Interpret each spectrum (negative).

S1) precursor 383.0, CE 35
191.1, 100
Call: Tentative composition C12H15O14-. This ion alone may not settle the call. RT 9.8 min.

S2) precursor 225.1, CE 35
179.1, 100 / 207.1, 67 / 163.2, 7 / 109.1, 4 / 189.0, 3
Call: Tentative composition C7H13O8-. This scan alone may not settle the call. RT 22.4 min.

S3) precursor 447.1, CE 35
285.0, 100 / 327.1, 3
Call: Tentative composition C21H19O11-. RT 22.5 min.

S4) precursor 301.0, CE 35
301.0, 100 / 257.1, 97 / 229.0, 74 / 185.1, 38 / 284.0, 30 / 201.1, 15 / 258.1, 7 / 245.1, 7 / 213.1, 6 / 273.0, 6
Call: Ion formula C14H5O8-; adduct and structure open. This scan alone may not settle the call. RT 23.0 min.

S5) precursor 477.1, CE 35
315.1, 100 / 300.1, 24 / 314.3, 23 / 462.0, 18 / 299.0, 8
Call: Tentatively Isorhamnetin-3-O-glucoside, COc1cc(-c2oc3cc(O)cc(O)c3c(=O)c2OC2OC(CO)C(O)C(O)C2O)ccc1O or a related isomer (C22H22O12, [M-H]-). RT 23.4 min.
Structure candidates for C22H22O12 [M-H]-, most likely first: Isorhamnetin-3-O-glucoside, COc1cc(-c2oc3cc(O)cc(O)c3c(=O)c2OC2OC(CO)C(O)C(O)C2O)ccc1O: 47%; Brassicin, COc1cc(-c2oc3cc(OC4OC(CO)C(O)C(O)C4O)cc(O)c3c(=O)c2O)ccc1O: 5%; something else: 48%

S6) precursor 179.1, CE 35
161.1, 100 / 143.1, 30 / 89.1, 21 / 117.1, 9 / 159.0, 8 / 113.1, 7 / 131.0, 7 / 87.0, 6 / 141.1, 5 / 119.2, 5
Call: Tentative composition C6H11O6-. This ion alone may not settle the call. RT 26.6 min.

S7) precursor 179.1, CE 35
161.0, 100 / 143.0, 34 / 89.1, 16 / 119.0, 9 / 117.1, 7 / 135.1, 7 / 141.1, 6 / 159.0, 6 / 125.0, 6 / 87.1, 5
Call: Tentative composition C6H11O6-. This scan alone may not settle the call. RT 27.1 min.

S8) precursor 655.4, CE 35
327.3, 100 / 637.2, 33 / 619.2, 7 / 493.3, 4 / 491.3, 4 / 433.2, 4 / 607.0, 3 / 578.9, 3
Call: A weak lead: FA 18:2;O3, C18H32O5, [2M-H]-. This ion alone may not settle the call. RT 30.0 min.

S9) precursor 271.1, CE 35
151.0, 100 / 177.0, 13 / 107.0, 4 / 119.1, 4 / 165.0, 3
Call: Tentative composition C15H11O5-. RT 30.5 min.

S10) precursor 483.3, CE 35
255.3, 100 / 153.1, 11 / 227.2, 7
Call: Ion formula C22H44O9P-; adduct and structure open. This scan alone may not settle the call. RT 40.4 min.

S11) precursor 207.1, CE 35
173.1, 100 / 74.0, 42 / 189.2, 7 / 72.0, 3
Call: Tentative composition C10H11N2OS-. May be an in-source fragment. RT 43.4 min.

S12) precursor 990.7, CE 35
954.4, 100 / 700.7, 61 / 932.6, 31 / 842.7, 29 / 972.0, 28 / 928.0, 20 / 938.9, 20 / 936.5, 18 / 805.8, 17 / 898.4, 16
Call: Tentative composition C56H97NO11P-. This scan alone may not settle the call. RT 53.9 min.

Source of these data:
Listed for the study as a whole: Jatropha curcas, blank sample
Acquired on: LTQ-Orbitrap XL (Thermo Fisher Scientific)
This injection: organism: Jatropha curcas; tissue: fruit; dev stage: stage 1 (female flower-buds); isolate: KDRI2022_SE15_JC0001
Data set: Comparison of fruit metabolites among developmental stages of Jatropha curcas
